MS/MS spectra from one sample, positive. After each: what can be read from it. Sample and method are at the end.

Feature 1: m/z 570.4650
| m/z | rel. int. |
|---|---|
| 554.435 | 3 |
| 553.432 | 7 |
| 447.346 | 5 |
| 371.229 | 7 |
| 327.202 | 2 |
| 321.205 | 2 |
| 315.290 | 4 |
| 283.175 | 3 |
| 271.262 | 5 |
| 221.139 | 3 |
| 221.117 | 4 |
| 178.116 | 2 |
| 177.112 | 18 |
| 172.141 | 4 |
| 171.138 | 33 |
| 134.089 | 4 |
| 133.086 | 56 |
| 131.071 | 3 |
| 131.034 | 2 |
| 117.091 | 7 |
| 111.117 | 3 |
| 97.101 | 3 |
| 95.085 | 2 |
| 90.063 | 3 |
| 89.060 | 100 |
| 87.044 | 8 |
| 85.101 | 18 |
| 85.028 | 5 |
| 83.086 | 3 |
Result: Low-mass fragments fit 89.060 C4H9O2+, 87.044 C4H7O2+, 85.101 C6H13+, 85.028 C4H5O2+. Possible markers: 89.060 (polyethylene glycol unit). No confident formula. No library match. RT 11.1 min.

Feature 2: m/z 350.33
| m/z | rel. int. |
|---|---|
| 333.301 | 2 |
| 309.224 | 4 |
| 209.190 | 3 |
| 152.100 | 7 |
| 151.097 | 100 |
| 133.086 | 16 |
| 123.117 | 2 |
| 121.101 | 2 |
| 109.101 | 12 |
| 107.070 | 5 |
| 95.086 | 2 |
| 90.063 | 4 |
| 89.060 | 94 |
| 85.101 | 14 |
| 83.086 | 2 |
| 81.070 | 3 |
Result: Low-mass fragments fit 109.101 C8H13+, 107.070 C4H11O3+, 89.060 C4H9O2+, 85.101 C6H13+. Possible markers: 89.060 (polyethylene glycol unit). No confident formula. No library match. RT 11.1 min.

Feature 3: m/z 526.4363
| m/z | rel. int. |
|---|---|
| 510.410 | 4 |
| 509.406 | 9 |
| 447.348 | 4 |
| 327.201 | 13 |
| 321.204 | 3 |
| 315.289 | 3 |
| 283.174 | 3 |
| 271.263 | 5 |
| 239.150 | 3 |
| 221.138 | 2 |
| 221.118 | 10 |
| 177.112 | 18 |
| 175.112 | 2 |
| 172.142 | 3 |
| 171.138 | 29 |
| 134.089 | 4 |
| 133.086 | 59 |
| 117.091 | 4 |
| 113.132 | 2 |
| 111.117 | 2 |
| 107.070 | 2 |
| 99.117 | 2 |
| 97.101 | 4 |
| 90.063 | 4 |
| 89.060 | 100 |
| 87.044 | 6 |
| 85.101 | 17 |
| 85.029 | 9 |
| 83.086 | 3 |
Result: Low-mass fragments fit 89.060 C4H9O2+, 87.044 C4H7O2+, 85.101 C6H13+, 85.029 C4H5O2+. Possible markers: 89.060 (polyethylene glycol unit). No confident formula. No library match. RT 11.1 min.

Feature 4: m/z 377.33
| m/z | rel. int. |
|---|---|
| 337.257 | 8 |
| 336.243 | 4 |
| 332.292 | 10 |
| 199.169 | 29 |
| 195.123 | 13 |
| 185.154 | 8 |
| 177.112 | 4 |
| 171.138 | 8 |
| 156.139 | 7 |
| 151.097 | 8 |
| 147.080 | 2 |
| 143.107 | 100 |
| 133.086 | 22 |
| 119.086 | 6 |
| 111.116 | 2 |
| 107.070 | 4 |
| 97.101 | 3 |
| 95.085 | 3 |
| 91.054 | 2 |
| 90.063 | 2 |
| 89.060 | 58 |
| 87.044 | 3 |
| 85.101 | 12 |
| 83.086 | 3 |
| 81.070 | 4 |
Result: Low-mass fragments fit 119.086 C9H11+, 89.060 C4H9O2+, 85.101 C6H13+. Possible markers: 89.060 (polyethylene glycol unit). No confident formula. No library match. RT 11.1 min.

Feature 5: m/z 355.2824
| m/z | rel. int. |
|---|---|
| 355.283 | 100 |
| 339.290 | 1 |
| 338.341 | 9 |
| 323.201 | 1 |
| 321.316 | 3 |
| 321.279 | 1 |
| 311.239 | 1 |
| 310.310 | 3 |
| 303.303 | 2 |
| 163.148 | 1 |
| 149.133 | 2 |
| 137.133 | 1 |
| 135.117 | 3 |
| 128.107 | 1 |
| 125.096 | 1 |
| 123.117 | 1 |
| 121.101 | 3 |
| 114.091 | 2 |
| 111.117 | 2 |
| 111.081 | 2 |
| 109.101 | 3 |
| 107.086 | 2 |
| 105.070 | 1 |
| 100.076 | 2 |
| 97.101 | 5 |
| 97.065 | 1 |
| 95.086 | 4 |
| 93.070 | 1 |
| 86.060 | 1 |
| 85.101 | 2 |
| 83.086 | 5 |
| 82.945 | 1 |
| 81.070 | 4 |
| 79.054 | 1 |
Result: Low-mass fragments fit 163.148 C12H19+, 149.133 C11H17+, 137.133 C10H17+, 135.117 C10H15+, 123.117 C9H15+, 121.101 C9H13+, 111.117 C8H15+, 109.101 C8H13+, 107.086 C8H11+, 105.070 C8H9+, 97.101 C7H13+, 95.086 C7H11+, 93.070 C7H9+, 86.060 C4H8NO+, 85.101 C6H13+, 83.086 C6H11+, 81.070 C6H9+, 79.054 C6H7+. No confident formula. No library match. RT 11.1 min.

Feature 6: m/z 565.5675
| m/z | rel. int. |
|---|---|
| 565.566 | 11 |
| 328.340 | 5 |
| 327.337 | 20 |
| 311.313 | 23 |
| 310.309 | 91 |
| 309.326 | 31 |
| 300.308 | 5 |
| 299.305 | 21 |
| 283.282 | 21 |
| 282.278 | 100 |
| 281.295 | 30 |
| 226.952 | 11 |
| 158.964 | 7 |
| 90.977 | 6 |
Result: No confident formula. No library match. RT 11.2 min.

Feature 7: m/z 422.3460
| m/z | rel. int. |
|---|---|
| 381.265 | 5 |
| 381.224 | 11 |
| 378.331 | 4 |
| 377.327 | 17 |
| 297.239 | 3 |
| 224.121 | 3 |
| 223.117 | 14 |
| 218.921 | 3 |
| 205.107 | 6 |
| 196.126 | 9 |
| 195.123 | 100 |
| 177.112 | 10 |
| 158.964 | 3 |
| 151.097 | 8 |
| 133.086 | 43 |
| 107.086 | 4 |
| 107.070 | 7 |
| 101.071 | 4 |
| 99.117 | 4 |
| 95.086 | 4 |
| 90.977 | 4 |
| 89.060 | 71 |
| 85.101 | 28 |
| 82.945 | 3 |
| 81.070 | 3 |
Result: Low-mass fragments fit 107.070 C4H11O3+, 89.060 C4H9O2+, 85.101 C6H13+. Possible markers: 89.060 (polyethylene glycol unit). No confident formula. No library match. RT 11.2 min.

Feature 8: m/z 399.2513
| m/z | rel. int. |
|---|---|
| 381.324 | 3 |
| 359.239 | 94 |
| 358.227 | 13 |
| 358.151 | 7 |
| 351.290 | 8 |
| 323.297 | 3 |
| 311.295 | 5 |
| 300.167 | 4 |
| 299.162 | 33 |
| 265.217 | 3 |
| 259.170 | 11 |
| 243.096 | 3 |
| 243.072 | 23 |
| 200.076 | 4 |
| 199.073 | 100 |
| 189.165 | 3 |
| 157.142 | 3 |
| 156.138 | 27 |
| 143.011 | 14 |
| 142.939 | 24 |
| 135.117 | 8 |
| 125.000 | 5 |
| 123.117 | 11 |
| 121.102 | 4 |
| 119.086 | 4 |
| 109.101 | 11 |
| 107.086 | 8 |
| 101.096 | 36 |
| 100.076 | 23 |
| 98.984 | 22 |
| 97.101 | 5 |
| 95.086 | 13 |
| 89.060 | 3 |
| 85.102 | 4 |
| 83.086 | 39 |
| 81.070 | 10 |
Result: Low-mass fragments fit 135.117 C10H15+, 123.117 C9H15+, 109.101 C8H13+, 107.086 C8H11+, 97.101 C7H13+, 95.086 C7H11+, 83.086 C6H11+, 81.070 C6H9+. No confident formula. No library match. RT 11.2 min.

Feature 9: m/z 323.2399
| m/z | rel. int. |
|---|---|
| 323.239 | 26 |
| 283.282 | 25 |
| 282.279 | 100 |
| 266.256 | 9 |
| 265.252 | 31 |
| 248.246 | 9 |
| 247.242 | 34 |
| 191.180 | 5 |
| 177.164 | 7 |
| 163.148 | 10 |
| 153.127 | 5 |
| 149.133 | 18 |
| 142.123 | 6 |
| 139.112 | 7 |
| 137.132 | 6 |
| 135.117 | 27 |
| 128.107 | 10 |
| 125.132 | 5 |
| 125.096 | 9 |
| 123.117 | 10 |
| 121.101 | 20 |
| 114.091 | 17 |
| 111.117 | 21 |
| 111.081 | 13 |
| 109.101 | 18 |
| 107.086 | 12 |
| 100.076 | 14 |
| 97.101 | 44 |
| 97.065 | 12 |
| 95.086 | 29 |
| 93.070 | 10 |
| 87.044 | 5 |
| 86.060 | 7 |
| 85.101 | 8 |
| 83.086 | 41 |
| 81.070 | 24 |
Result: Low-mass fragments fit 163.148 C12H19+, 149.133 C11H17+, 137.132 C10H17+, 135.117 C10H15+, 125.132 C9H17+, 123.117 C9H15+, 121.101 C9H13+, 111.117 C8H15+, 109.101 C8H13+, 107.086 C8H11+, 97.101 C7H13+, 95.086 C7H11+, 93.070 C7H9+, 86.060 C4H8NO+, 85.101 C6H13+, 83.086 C6H11+, 81.070 C6H9+. No confident formula. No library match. RT 11.2 min.

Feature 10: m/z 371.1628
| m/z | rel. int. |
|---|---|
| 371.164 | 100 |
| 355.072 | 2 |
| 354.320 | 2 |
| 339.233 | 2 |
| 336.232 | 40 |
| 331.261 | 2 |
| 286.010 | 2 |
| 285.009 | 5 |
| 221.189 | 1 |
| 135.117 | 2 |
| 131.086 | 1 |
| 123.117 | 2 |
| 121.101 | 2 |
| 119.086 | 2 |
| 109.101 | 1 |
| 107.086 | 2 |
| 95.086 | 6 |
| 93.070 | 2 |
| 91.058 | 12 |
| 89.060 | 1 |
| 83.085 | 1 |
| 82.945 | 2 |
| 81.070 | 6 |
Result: Likely siloxane background ion. This scan alone may not settle the call. (p = 0.93). RT 11.2 min.

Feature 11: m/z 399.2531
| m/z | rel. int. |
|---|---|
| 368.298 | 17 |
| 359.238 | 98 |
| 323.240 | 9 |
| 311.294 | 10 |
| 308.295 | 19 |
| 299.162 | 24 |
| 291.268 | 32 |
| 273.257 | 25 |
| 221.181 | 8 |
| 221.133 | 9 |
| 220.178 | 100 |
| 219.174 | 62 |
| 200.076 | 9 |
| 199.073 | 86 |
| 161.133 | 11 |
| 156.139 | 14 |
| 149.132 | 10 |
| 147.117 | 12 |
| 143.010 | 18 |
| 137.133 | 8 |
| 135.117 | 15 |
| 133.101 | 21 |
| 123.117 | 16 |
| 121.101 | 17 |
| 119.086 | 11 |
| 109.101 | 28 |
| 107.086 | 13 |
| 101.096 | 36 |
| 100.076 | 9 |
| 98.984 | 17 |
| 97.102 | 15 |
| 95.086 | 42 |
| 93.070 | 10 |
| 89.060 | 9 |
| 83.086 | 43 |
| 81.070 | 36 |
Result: Low-mass fragments fit 161.133 C12H17+, 149.132 C11H17+, 147.117 C11H15+, 137.133 C10H17+, 135.117 C10H15+, 133.101 C10H13+, 123.117 C9H15+, 121.101 C9H13+, 119.086 C9H11+, 109.101 C8H13+, 107.086 C8H11+, 97.102 C7H13+, 95.086 C7H11+, 93.070 C7H9+, 89.060 C4H9O2+, 83.086 C6H11+, 81.070 C6H9+. No confident formula. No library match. RT 11.3 min.

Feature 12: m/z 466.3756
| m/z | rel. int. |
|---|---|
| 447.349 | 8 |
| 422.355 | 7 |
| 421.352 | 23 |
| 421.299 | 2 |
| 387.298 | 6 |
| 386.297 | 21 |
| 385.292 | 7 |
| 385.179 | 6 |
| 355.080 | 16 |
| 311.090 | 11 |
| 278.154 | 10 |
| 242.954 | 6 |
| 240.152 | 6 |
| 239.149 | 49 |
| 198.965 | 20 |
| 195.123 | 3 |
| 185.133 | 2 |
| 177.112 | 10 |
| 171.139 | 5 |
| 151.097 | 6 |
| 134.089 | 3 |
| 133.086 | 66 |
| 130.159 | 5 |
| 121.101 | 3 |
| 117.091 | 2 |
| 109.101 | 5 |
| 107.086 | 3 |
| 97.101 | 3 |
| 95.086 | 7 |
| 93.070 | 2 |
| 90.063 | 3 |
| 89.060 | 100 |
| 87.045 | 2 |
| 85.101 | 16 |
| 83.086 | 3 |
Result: Low-mass fragments fit 130.159 C8H20N+, 109.101 C8H13+, 95.086 C7H11+, 89.060 C4H9O2+, 85.101 C6H13+. Possible markers: 89.060 (polyethylene glycol unit). No confident formula. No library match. RT 11.3 min.

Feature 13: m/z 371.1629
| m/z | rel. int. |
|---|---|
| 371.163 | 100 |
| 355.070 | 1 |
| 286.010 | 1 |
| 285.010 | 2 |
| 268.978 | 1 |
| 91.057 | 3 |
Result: Likely siloxane background ion. (p = 0.95). RT 11.3 min.

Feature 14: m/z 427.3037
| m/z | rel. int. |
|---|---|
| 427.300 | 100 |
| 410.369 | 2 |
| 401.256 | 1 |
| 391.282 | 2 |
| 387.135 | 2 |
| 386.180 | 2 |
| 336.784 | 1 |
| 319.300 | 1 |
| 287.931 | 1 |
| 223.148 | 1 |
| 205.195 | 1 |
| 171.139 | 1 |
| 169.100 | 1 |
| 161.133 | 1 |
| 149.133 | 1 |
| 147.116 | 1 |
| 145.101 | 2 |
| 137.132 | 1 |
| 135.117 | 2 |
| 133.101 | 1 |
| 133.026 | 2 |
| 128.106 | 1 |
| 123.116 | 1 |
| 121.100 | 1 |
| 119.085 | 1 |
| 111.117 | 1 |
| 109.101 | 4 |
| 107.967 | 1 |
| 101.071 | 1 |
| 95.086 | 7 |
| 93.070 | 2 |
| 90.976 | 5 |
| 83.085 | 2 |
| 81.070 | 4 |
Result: Low-mass fragments fit 171.139 C10H19O2+, 161.133 C12H17+, 149.133 C11H17+, 147.116 C11H15+, 145.101 C11H13+, 137.132 C10H17+, 135.117 C10H15+, 119.085 C9H11+, 111.117 C8H15+, 109.101 C8H13+, 101.071 C4H9N2O+, 95.086 C7H11+, 93.070 C7H9+, 83.085 C6H11+, 81.070 C6H9+. No confident formula. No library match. RT 11.3 min.

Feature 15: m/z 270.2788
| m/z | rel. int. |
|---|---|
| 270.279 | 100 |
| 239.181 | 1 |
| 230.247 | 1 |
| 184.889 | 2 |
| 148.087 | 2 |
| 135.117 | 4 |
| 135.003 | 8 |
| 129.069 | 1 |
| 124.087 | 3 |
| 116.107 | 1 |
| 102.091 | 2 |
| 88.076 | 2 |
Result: Low-mass fragments fit 88.076 C4H10NO+. No confident formula. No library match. RT 11.4 min.

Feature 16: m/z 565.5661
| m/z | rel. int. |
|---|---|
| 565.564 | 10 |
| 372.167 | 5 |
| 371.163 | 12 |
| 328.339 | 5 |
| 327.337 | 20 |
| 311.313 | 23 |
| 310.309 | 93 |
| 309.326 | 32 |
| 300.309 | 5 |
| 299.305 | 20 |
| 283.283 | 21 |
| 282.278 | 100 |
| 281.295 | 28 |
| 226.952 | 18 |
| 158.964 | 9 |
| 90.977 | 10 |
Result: No confident formula. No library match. RT 11.4 min.

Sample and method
Source given for the study: environmental samples
Acquired on: Q Exactive
Preparation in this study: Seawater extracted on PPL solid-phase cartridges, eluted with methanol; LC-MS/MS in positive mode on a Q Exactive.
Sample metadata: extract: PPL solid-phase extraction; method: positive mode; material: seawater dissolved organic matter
Study: Marine DOM Hawaii K-Bay Survey
Keywords: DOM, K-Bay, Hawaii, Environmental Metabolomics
